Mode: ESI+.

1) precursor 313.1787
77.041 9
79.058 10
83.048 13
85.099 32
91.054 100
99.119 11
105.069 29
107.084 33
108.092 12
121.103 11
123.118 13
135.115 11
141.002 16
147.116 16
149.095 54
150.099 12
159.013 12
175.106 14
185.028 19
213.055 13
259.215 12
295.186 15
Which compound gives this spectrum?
Low-mass fragments fit 147.116 C11H15+, 105.069 C8H9+, 91.054 C7H7+. Often a marker: 91.054 (benzyl or tropylium); isomers are possible. No confident formula. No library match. tR 3.6 min.

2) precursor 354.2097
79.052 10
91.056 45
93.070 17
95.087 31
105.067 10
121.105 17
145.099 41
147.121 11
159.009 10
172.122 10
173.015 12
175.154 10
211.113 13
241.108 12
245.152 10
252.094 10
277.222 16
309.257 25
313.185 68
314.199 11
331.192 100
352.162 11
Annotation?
Low-mass fragments fit 93.070 C7H9+. No confident formula. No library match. tR 3.6 min.

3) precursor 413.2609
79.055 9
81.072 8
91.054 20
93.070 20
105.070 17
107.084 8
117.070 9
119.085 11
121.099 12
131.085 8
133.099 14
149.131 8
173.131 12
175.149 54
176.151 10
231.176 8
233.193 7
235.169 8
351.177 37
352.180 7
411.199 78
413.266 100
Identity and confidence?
Low-mass fragments fit 149.131 C11H17+, 131.085 C10H11+, 119.085 C9H11+, 117.070 C9H9+, 105.070 C8H9+, 93.070 C7H9+, 91.054 C7H7+. Often a marker: 91.054 (benzyl or tropylium); isomers are possible. No confident formula. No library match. tR 3.6 min.

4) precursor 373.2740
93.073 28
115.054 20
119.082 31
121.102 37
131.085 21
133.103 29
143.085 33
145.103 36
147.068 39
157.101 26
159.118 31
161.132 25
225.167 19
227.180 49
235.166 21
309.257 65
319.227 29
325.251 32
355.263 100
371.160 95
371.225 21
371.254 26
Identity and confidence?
Precursor loses H2O to 355.263, CH2O2 + H2O to 309.257. Low-mass fragments fit 161.132 C12H17+, 157.101 C12H13+, 143.085 C11H11+, 131.085 C10H11+, 115.054 C9H7+. No confident formula. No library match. tR 3.6 min.

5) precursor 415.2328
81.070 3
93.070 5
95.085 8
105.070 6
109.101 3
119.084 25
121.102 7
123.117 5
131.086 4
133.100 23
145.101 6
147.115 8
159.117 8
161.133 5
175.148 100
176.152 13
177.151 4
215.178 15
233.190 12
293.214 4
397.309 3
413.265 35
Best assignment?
Tentative composition C21H35O8+. A better scan would help confirm this. Estimated probability 0.76. tR 3.7 min.
Annotated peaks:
  93.070 C7H9+
  95.085 C7H11+
  105.070 C8H9+
  121.102 C9H13+
  123.117 C9H15+
  133.100 C10H13+
  145.101 C11H13+
  147.115 C11H15+
  159.117 C12H15+
  175.148 C13H19+
  215.178 C16H23+
  233.190 C16H25O+

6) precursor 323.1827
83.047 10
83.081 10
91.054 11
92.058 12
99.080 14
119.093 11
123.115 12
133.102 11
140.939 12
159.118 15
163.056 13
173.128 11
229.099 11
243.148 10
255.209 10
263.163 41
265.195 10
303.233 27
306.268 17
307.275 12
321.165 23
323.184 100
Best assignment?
Tentative composition C16H28NaO5+. A better scan would help confirm this. tR 3.7 min.

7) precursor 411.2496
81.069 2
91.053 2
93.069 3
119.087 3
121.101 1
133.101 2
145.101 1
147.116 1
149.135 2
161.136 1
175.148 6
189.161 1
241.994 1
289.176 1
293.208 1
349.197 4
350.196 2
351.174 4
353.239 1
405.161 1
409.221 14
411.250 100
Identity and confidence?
Tentative composition C24H36NaO4+. A better scan would help confirm this. tR 3.7 min.

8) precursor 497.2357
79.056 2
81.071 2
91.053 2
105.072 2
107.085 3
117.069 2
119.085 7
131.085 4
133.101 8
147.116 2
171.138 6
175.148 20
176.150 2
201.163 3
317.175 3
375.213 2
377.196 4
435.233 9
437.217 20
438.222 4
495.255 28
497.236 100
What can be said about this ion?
Tentative composition C23H38NaO10+. Estimated probability 0.68. tR 3.7 min.
Annotated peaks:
  91.053 C7H7+
  107.085 C8H11+
  117.069 C9H9+
  119.085 C9H11+
  131.085 C10H11+
  133.101 C10H13+
  147.116 C11H15+
  171.138 C10H19O2+
  175.148 C13H19+
  201.163 C15H21+
  375.213 C20H32NaO5+
  377.196 C21H29O6+
  435.233 C22H36NaO7+ (CH2O3 lost)
  437.217 C23H33O8+ (H5NaO2 lost)
  497.236 C23H38NaO10+ precursor

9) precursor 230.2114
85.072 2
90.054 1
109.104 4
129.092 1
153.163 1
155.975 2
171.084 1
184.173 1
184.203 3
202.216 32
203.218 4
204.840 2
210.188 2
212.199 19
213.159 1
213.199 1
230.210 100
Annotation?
Tentative composition C13H28NO2+. A better scan would help confirm this. Estimated probability 0.90. tR 3.7 min.
Annotated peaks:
  153.163 C11H21+ (C2H7NO2 lost)
  202.216 C12H28NO+ (CO lost)
  230.210 C13H28NO2+ precursor

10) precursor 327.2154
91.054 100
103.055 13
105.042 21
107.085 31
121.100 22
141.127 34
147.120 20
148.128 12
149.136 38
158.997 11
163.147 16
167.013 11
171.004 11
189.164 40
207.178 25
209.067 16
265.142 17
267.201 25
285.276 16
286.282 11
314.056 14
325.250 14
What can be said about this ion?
Tentative composition C18H31O5+. Estimated probability 0.61. tR 3.8 min.
Annotated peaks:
  91.054 C7H7+
  103.055 C8H7+
  107.085 C8H11+
  121.100 C9H13+
  141.127 C9H17O+
  163.147 C12H19+
  189.164 C14H21+
  265.142 C15H21O4+ (C3H10O lost)
Possible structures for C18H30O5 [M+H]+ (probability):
  CC(=O)OCC12C(CO)CCCC1C(C)(C)CCC2OC(C)=O 0.08
  CCC(C=CC(=O)C(C)C(OC(C)=O)C(C)C)C(C)OC(C)=O 0.04
  CC1C(CO)OC(OCC23CC4CC(CC(C4)C2)C3)C(O)C1O 0.03
  not listed 0.85

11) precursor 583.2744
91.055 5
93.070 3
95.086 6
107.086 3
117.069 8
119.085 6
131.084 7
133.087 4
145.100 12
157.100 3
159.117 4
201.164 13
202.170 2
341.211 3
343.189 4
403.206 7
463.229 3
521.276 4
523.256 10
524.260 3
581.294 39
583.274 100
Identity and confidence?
Tentative composition C27H44NaO12+. A better scan would help confirm this. Estimated probability 0.74. tR 3.8 min.
Annotated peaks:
  93.070 C7H9+
  95.086 C7H11+
  117.069 C9H9+
  119.085 C9H11+
  131.084 C10H11+
  145.100 C11H13+
  157.100 C12H13+
  159.117 C12H15+
  201.164 C15H21+
  343.189 C19H28NaO4+
  403.206 C21H32NaO6+
  583.274 C27H44NaO12+ precursor

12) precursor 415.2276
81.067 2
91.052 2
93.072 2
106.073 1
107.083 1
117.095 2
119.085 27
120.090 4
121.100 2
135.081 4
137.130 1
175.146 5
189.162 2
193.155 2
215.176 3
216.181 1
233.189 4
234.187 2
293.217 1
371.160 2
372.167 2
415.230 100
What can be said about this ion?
Low-mass fragments fit 135.081 C9H11O+, 119.085 C9H11+. No confident formula. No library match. tR 3.8 min.

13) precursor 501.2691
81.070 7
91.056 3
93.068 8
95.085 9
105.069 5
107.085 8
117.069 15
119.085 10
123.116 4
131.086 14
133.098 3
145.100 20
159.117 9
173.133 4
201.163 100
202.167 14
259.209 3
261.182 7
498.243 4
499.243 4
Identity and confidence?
C25H41O10+; most likely C25H40O10 as [M+H]+. No structure assigned. Estimated probability 0.80. tR 3.8 min.
Annotated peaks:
  81.070 C6H9+
  95.085 C7H11+
  105.069 C8H9+
  107.085 C8H11+
  117.069 C9H9+
  119.085 C9H11+
  131.086 C10H11+
  145.100 C11H13+
  159.117 C12H15+
  201.163 C15H21+

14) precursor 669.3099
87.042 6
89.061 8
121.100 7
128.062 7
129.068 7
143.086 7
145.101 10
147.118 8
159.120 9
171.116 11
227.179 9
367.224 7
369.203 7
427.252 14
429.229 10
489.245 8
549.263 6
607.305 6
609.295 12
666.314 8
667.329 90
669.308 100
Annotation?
Low-mass fragments fit 171.116 C13H15+, 145.101 C11H13+, 143.086 C11H11+, 121.100 C9H13+. No confident formula. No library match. tR 3.8 min.

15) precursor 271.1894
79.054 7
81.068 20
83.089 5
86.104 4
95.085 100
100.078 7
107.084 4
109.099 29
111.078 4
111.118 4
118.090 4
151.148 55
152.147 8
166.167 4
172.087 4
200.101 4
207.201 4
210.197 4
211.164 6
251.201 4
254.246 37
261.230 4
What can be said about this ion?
Composition C15H27O4+; not identified further. A better scan would help confirm this. Estimated probability 0.90. tR 4.0 min.
Annotated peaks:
  79.054 C6H7+
  95.085 C7H11+
  151.148 C11H19+

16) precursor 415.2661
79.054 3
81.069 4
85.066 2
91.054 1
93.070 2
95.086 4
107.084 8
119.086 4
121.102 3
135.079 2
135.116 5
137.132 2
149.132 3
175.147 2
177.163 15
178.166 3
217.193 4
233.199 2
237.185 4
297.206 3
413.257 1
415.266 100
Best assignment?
Low-mass fragments fit 149.132 C11H17+, 137.132 C10H17+, 135.116 C10H15+, 121.102 C9H13+, 107.084 C8H11+, 95.086 C7H11+, 93.070 C7H9+, 91.054 C7H7+, 81.069 C6H9+, 79.054 C6H7+. No confident formula. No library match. tR 4.0 min.

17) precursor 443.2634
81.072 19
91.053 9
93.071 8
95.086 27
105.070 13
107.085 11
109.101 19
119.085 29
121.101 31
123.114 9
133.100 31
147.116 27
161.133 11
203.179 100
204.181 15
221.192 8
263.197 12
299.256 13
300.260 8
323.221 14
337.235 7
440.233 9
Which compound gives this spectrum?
Tentative composition C23H39O8+. Estimated probability 0.56. tR 4.1 min.
Annotated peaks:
  91.053 C7H7+
  95.086 C7H11+
  105.070 C8H9+
  107.085 C8H11+
  109.101 C8H13+
  119.085 C9H11+
  121.101 C9H13+
  133.100 C10H13+
  147.116 C11H15+
  161.133 C12H17+
  203.179 C15H23+
  299.256 C18H35O3+
  323.221 C19H31O4+
  337.235 C20H33O4+
Possible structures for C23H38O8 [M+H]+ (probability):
  Cochliobolin E, CC(=O)OCC1C2C(COC3OC(CO)C(O)C(O)C3O)=C(C)C1(C)CCC2C(C)C 0.11
  not listed 0.89

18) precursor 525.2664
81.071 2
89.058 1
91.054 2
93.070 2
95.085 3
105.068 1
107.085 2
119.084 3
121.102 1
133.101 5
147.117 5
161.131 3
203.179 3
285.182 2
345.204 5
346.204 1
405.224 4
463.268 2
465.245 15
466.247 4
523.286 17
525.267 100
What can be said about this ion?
Precursor loses C2H4O2 to 465.245, C6H12O6 to 345.204. Low-mass fragments fit 161.131 C12H17+, 147.117 C11H15+, 133.101 C10H13+, 107.085 C8H11+, 95.085 C7H11+, 93.070 C7H9+, 91.054 C7H7+. No confident formula. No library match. tR 4.1 min.

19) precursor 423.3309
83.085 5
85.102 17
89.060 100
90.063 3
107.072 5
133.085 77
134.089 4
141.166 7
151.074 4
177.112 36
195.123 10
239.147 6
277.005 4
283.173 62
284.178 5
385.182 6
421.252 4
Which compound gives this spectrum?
Tentatively CCCCCCCCCCOCCOCCOCCOCCOCCOCCO or a related isomer (C22H46O7, [M+H]+). Estimated probability 0.62. tR 4.1 min.
Annotated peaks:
  83.085 C6H11+
  85.102 C6H13+
  89.060 C4H9O2+
  133.085 C6H13O3+
  177.112 C8H17O4+
  195.123 C8H19O5+
  239.147 C10H23O6+
  283.173 C12H27O7+
Possible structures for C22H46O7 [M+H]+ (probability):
  CCCCCCCCCCOCCOCCOCCOCCOCCOCCO 0.62
  CCCCCC(CCC)COCCOCCOCCOCCOCCOCCO 0.05
  not listed 0.33

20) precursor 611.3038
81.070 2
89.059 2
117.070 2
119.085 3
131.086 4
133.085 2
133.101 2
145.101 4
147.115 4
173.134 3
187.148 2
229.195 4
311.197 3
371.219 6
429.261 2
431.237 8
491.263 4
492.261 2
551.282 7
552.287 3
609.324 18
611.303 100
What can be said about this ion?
Precursor loses C2H4O2 to 551.282. Low-mass fragments fit 145.101 C11H13+, 133.101 C10H13+, 119.085 C9H11+, 117.070 C9H9+, 89.059 C4H9O2+, 81.070 C6H9+. No confident formula. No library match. tR 4.1 min.

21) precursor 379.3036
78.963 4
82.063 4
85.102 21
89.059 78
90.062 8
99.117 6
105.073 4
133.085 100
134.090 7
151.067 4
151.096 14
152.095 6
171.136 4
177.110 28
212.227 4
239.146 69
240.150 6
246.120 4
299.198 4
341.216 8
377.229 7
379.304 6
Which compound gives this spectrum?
Composition C20H43O6+; not identified further. A better scan would help confirm this. tR 4.1 min.

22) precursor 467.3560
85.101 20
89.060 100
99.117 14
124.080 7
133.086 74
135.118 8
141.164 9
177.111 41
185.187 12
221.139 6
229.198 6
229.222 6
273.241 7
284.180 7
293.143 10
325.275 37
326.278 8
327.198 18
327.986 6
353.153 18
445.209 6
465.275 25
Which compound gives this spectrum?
C24H51O8+; most likely C24H50O8 as [M+H]+. No structure assigned. A better scan would help confirm this. Estimated probability 0.83. tR 4.2 min.
Annotated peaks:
  85.101 C6H13+
  89.060 C4H9O2+
  99.117 C7H15+
  133.086 C6H13O3+
  141.164 C10H21+
  177.111 C8H17O4+
  273.241 C16H33O3+
Possible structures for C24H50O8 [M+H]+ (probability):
  CCCCCCCCCCOCCOCCOCCOCCOCCOCCOCCO 0.13
  not listed 0.87

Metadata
Source: Homo sapiens
Mass spectrometer: maXis
Treatment: diet with fewer than 10 types of plants
Method: maXis QTOF LC-MS
Project: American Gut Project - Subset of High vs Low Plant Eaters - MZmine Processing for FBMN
